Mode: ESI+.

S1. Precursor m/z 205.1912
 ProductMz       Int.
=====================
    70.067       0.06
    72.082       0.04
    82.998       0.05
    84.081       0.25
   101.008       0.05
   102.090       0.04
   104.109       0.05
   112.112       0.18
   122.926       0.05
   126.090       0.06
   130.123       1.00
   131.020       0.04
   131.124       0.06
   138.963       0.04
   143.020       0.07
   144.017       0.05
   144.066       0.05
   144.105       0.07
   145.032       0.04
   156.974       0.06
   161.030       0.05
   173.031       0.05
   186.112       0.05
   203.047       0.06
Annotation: Best ion formula, uncertain: C10H25N2O2+. This spectrum alone may not be enough to confirm it. (p = 0.84). Eluted at 0.2 min.
Chance of each structure for C10H24N2O2 [M+H]+: 3-[4-(3-hydroxypropylamino)butylamino]propan-1-ol, OCCCNCCCCNCCCO: 0.47; other: 0.53
Assigned peaks: 84.081 C5H10N+; 112.112 C7H14N+ loss of C3H11NO2; 130.123 C7H16NO+ loss of C3H9NO

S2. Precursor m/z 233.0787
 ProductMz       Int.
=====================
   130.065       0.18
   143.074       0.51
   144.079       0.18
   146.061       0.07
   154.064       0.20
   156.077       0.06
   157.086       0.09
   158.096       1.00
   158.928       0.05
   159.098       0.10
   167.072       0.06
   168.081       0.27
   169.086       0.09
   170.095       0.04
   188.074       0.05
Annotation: Low-mass fragments fit 168.081 C12H10N+, 157.086 C8H13O3+, 130.065 C9H8N+. Possible markers: 130.065 (indole methylene). No confident formula. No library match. Eluted at 3.0 min.

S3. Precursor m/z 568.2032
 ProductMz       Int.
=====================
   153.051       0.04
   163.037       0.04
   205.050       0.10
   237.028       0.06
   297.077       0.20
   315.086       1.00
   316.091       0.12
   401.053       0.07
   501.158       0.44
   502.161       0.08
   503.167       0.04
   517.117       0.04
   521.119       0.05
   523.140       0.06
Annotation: Best ion formula, uncertain: C26H34NO13+. (p = 0.70). Eluted at 3.1 min.
Assigned peaks: 205.050 C11H9O4+; 297.077 C17H13O5+; 315.086 C17H15O6+

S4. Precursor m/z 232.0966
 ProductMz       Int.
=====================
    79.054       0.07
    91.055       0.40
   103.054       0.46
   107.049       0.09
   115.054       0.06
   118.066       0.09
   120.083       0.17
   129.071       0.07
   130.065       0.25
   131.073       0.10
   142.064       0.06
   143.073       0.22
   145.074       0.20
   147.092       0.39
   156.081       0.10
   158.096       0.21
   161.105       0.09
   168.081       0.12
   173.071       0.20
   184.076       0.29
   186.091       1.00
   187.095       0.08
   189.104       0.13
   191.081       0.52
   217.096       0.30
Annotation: Best ion formula, uncertain: C13H14NO3+. (p = 0.89). Eluted at 3.8 min.
Chance of each structure for C13H13NO3 [M+H]+: Pestallic acid G, CC(=CCC(=O)O)c1cc2cc(N)ccc2o1: 0.07; (4,6-Dimethyl-2-oxo-2H-quinolin-1-yl)-acetic acid, Cc1ccc2c(c1)c(C)cc(=O)n2CC(=O)O: 0.03; other: 0.90
Assigned peaks: 79.054 C6H7+; 103.054 C8H7+; 107.049 C7H7O+; 115.054 C9H7+; 118.066 C8H8N+; 129.071 C10H9+; 130.065 C9H8N+; 143.073 C10H9N+•; 156.081 C11H10N+ loss of C2H4O3; 158.096 C11H12N+ loss of C2H2O3; 168.081 C12H10N+ loss of CH2O2 + H2O; 184.076 C12H10NO+ loss of CH4O2; 186.091 C12H12NO+ loss of CH2O2

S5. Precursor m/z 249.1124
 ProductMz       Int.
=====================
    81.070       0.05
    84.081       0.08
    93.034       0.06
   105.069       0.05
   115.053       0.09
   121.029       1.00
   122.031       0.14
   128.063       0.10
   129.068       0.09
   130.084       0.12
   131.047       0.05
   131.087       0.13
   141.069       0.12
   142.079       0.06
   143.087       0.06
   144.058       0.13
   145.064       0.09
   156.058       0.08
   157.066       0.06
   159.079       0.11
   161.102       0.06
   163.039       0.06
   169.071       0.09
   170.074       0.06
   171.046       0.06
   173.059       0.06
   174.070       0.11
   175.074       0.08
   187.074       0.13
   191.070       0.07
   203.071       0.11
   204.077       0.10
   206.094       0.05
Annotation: The ion is C14H17O4+. A better scan would help confirm this. (p = 0.98). Eluted at 3.9 min.
Assigned peaks: 81.070 C6H9+; 93.034 C6H5O+; 105.069 C8H9+; 121.029 C7H5O2+; 141.069 C11H9+; 143.087 C11H11+; 144.058 C10H8O+•; 159.079 C11H11O+ loss of C3H6O3; 163.039 C9H7O3+ loss of C5H10O; 173.059 C11H9O2+ loss of C3H8O2; 187.074 C12H11O2+ loss of C2H6O2; 191.070 C11H11O3+ loss of C3H6O

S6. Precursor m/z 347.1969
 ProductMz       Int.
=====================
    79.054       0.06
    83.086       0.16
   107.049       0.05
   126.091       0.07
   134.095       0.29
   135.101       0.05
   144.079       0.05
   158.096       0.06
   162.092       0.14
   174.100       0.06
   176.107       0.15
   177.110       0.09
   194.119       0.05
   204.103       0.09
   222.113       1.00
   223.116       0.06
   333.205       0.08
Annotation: Best ion formula, uncertain: C19H27N2O4+. This ion alone may not settle the call. (p = 0.55). Eluted at 4.8 min.
Assigned peaks: 79.054 C6H7+; 83.086 C6H11+; 107.049 C7H7O+; 126.091 C7H12NO+; 158.096 C11H12N+; 176.107 C11H14NO+; 204.103 C12H14NO2+; 222.113 C12H16NO3+

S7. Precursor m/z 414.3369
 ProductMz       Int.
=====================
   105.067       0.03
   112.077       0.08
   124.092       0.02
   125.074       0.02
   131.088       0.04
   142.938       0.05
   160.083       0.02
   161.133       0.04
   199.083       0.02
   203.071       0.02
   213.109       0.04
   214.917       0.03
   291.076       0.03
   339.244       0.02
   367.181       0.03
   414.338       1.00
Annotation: Best ion formula, uncertain: C27H44NO2+. A better scan would help confirm this. Eluted at 5.1 min.

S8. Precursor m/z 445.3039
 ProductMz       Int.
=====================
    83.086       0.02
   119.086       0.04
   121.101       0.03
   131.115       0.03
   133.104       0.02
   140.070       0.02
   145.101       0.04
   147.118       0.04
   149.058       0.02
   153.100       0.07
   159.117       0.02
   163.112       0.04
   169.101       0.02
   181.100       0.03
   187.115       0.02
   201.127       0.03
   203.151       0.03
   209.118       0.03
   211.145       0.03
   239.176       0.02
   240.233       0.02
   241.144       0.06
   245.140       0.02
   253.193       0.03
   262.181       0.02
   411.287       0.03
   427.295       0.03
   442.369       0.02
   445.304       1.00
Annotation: Best ion formula, uncertain: C24H42N2NaO4+. (p = 0.54). Eluted at 5.7 min.
Assigned peaks: 83.086 C6H11+; 119.086 C9H11+; 121.101 C9H13+; 140.070 C7H10NO2+; 145.101 C11H13+; 149.058 C7H10NaO2+; 153.100 C6H14N2NaO+; 159.117 C12H15+; 163.112 C11H15O+; 169.101 C13H13+; 181.100 C14H13+; 201.127 C14H17O+; 203.151 C11H20N2Na+; 241.144 C13H21O4+; 245.140 C13H20NNaO2+•; 445.304 C24H42N2NaO4+ precursor

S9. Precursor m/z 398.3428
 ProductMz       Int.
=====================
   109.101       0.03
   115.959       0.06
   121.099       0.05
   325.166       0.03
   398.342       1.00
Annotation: Best ion formula, uncertain: C27H44NO+. Eluted at 5.7 min.

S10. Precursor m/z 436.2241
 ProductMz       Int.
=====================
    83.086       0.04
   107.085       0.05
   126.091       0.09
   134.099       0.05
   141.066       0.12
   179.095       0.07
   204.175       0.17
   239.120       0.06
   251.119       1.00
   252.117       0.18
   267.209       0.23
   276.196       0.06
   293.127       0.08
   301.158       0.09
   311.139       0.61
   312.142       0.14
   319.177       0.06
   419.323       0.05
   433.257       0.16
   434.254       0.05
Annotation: Best ion formula, uncertain: C25H30N3O4+. (p = 0.87). Eluted at 5.8 min.
Assigned peaks: 83.086 C6H11+; 126.091 C7H12NO+; 141.066 C6H9N2O2+; 204.175 C14H22N+; 251.119 C16H15N2O+; 276.196 C17H26NO2+; 301.158 C22H21O+; 311.139 C18H19N2O3+

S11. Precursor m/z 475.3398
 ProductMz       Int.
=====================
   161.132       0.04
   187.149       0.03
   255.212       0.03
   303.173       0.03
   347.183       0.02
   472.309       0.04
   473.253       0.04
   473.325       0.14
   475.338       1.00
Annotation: The ion is C27H48NaO5+. This ion alone may not settle the call. Eluted at 5.9 min.

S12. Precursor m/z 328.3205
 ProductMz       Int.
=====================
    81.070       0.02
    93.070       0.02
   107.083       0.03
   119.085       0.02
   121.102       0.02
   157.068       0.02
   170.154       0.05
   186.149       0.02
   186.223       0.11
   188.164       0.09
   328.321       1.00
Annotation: Ion C20H42NO2+, likely [M]+ of C20H42NO2; structure open. (p = 0.84). Eluted at 6.0 min.
Chance of each structure for C20H41NO2 [M]+: 8-[decyl(dimethyl)azaniumyl]octanoate, CCCCCCCCCC[N+](C)(C)CCCCCCCC(=O)[O-]: 0.18; other: 0.82
Assigned peaks: 81.070 C6H9+; 93.070 C7H9+; 119.085 C9H11+; 121.102 C9H13+; 170.154 C10H20NO+; 186.149 C10H20NO2+; 188.164 C10H22NO2+; 328.321 C20H42NO2+ precursor

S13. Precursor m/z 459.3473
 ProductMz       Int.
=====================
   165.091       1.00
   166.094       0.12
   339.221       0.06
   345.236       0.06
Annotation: Candidate ion formulas, none certain: C29H47O4+ 0.39. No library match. Eluted at 7.7 min.

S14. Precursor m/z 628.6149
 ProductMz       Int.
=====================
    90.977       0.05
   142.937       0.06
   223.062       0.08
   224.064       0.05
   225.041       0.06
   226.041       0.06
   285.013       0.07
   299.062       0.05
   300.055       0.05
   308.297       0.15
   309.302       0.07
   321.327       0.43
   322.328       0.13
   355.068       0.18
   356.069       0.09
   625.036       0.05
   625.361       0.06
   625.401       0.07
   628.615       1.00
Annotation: Tentatively CCCCCCCCC=CCCCCCCCC(=O)NCC[N+]1(C)CCN=C1CCCCCCCC=CCCCCCCCC or a related isomer (C41H78N3O, [M]+). Eluted at 9.7 min.

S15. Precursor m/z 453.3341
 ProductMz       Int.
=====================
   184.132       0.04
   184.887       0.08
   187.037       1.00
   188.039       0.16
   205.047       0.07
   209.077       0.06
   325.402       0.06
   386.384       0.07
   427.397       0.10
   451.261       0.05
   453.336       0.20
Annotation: Candidate ion formulas, none certain: C23H50O6P+ 0.35. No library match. Eluted at 10.6 min.

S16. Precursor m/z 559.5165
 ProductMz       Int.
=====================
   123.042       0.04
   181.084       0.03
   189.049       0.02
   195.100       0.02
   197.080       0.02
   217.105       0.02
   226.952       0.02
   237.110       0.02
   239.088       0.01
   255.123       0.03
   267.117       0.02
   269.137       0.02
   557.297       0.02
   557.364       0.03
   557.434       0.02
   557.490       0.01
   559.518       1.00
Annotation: The ion is C34H68N2NaO2+. This ion alone may not settle the call. Eluted at 12.0 min.

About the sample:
Organism or sample type: Homo sapiens
Acquired on: maXis
Study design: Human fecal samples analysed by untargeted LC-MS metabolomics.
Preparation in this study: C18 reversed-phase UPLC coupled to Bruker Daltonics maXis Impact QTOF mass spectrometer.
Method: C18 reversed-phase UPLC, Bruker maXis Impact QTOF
Material: feces
Data set: ONR - Human- QTOF
